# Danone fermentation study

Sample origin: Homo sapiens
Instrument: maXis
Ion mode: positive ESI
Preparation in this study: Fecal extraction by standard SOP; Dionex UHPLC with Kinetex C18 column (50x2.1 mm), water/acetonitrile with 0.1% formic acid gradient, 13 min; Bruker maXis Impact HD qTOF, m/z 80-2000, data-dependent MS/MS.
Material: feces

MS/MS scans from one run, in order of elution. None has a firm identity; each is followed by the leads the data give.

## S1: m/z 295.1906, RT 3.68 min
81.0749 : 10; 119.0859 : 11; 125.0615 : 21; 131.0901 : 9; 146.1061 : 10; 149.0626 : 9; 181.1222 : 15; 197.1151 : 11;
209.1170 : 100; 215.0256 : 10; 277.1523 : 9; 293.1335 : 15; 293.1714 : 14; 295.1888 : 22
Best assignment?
Ion formula probably C17H27O4+. (p = 0.86).
Peak assignments: 119.0859 = C9H11+ | 181.1222 = C11H17O2+ | 209.1170 = C12H17O3+ | 295.1888 = precursor

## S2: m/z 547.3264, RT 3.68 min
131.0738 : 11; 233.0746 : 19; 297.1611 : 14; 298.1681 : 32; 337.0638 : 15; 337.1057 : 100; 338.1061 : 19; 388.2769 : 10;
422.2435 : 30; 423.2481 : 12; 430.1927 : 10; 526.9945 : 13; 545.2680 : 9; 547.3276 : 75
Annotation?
Ion formula probably C32H43N4O4+. This scan alone may not settle the call. (p = 0.60).
Peak assignments: 297.1611 = C18H21N2O2+ | 298.1681 = C18H22N2O2+• | 337.1057 = C18H15N3O4+• | 388.2769 = C28H36O+• | 422.2435 = C25H32N3O3+ | 547.3276 = precursor

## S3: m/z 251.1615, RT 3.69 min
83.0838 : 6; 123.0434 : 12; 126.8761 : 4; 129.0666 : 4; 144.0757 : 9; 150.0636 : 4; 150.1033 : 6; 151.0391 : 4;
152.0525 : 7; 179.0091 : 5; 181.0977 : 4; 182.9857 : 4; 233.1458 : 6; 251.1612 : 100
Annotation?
Ion formula probably C13H24NaO3+. This scan alone may not settle the call.

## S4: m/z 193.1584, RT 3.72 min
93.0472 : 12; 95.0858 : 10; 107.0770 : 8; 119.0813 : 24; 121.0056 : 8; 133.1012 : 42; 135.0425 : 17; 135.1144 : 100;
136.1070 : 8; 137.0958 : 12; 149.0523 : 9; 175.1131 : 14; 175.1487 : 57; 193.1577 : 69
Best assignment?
Ion formula C13H21O+; adduct and structure open.

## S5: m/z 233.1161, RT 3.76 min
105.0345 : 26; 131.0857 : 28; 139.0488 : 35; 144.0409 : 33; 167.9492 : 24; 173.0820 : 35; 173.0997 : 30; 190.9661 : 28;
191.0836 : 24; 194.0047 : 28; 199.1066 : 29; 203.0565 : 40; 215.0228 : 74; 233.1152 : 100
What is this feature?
Ion formula probably C12H18NaO3+. Another ion of the same compound would help confirm this.

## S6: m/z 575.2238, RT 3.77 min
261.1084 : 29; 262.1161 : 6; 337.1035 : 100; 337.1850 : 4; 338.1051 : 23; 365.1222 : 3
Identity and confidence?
Ion formula probably C31H36NaO9+. (p = 0.60).
Peak assignments: 261.1084 = C13H18NaO4+ | 337.1035 = C18H18NaO5+

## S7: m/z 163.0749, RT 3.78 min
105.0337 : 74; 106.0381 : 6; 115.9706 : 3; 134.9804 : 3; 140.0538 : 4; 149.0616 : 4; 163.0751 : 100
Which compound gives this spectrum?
Ion formula C10H11O2+; adduct and structure open. This scan alone may not settle the call. (p = 0.93).
Peak assignments: 105.0337 = C7H5O+ | 163.0751 = precursor
Ranked candidates: Allyl benzoate, C=CCOC(=O)c1ccccc1 as [M+H]+: 0.30 | Benzoylacetone, CC(=O)CC(=O)c1ccccc1 as [M+H]+: 0.09 | 3-hydroxypropyl benzoate, O=C(OCCCO)c1ccccc1 as [M+H-H2O]+: 0.05 | not listed: 0.56

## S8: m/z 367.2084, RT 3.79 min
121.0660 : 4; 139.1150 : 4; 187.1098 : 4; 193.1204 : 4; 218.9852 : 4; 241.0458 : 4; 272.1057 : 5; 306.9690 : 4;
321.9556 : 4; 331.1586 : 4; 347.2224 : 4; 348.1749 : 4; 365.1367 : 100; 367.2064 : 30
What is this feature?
Ion formula probably C18H32NaO6+. Another ion of the same compound would help confirm this. Some main peaks are unassigned, so the spectrum may be mixed.
